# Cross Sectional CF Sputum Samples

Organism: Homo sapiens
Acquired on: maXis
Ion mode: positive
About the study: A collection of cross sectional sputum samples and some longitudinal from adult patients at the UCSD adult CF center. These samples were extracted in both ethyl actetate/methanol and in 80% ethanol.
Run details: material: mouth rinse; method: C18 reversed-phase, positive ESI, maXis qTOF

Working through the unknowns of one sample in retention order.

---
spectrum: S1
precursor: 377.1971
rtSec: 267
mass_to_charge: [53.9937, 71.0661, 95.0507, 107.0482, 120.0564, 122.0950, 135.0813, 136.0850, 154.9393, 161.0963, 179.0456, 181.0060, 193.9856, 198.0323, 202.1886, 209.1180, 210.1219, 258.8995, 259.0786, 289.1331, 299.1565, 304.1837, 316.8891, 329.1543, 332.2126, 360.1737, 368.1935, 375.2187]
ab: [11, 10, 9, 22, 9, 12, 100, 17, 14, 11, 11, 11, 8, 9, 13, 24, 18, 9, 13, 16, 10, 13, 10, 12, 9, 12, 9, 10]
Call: Likely Bisphenol A bis(2,3-dihydroxypropyl) ether, CC(C)(c1ccc(OCC(O)CO)cc1)c1ccc(OCC(O)CO)cc1 (C21H28O6, [M+H]+). Much of the strong signal is not assigned to this ion.

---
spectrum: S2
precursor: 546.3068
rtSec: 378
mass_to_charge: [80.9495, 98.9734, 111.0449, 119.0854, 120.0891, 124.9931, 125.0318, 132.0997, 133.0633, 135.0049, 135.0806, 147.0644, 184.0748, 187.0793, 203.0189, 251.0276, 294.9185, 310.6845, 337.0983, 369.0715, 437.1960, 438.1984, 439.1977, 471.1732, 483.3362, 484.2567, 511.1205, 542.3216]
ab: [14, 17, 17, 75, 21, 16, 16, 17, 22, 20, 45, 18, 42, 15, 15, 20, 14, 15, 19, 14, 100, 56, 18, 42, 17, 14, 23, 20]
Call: Small ions: 119.0854 C9H11+, 111.0449 C6H7O2+. Formula: undetermined. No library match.

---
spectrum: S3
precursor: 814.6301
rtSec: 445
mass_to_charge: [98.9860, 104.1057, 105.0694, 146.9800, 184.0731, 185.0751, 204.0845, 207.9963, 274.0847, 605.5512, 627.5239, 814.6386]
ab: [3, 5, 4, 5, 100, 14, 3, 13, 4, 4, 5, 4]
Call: Probably PC 38:2, C46H88NO8P, as [M+H]+. Estimated probability 0.89.

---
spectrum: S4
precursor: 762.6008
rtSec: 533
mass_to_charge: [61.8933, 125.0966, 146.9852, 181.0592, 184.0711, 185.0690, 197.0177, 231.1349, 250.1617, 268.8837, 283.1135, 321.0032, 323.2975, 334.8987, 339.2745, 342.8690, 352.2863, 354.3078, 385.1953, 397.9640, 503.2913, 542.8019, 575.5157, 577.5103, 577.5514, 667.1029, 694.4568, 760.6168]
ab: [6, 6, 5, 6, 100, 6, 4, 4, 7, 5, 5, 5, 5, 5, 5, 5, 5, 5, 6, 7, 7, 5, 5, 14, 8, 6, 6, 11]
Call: Ion formula probably C42H85NO8P+. This scan alone may not settle the call.

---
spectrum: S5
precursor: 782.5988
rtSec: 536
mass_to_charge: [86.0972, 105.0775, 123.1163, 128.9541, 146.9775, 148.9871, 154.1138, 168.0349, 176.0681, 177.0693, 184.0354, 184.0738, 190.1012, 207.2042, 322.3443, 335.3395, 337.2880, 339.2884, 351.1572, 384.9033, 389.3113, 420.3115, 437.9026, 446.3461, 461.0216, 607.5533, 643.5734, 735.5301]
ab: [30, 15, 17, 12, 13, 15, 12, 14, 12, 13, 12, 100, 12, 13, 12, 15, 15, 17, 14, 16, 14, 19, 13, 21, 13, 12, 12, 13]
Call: Small ions: 123.1163 C9H15+, 86.0972 C5H12N+. Formula: undetermined. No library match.

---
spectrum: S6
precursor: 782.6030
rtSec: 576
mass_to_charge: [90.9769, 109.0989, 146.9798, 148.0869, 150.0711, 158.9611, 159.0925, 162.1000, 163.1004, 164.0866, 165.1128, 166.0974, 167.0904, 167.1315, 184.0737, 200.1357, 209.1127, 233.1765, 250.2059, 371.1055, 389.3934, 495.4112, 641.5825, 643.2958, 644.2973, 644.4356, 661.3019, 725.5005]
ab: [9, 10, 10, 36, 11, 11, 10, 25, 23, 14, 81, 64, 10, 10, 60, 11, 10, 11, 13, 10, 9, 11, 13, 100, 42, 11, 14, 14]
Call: Mass differences fit C2H8NO4P to 641.5825. Ion formula probably C45H85NO7P+.

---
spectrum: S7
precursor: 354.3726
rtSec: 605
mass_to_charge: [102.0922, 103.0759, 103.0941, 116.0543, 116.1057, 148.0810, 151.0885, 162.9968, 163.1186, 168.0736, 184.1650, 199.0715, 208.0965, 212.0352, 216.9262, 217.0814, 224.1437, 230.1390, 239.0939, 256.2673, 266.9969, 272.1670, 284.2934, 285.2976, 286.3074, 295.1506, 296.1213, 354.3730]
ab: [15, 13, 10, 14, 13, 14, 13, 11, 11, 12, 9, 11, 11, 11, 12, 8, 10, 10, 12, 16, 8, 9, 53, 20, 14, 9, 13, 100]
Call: Ion formula probably C23H48NO+. Much of the strong signal is not assigned to this ion.

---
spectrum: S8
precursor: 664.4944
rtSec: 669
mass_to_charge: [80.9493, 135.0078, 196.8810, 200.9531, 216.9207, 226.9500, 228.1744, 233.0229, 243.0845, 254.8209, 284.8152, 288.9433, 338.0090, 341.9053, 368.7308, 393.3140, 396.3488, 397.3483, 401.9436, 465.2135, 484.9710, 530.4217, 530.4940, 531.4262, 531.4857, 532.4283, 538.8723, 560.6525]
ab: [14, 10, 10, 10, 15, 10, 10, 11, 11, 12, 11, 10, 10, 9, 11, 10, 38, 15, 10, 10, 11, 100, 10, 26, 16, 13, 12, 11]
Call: Ranked ion formulas (unconfirmed): C35H71NO8P+ (score 0.09, explains 49%). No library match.

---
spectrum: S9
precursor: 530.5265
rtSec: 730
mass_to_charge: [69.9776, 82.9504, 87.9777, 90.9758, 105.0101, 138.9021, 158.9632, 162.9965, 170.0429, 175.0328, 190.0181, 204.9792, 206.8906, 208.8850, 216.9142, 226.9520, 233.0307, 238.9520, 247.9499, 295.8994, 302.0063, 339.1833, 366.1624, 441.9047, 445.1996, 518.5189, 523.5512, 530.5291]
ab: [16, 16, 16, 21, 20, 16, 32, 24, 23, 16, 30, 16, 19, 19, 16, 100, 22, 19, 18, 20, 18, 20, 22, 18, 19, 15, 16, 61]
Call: Ion formula probably C34H69NNaO+. Another ion of the same compound would help confirm this. Much of the strong signal is not assigned to this ion.
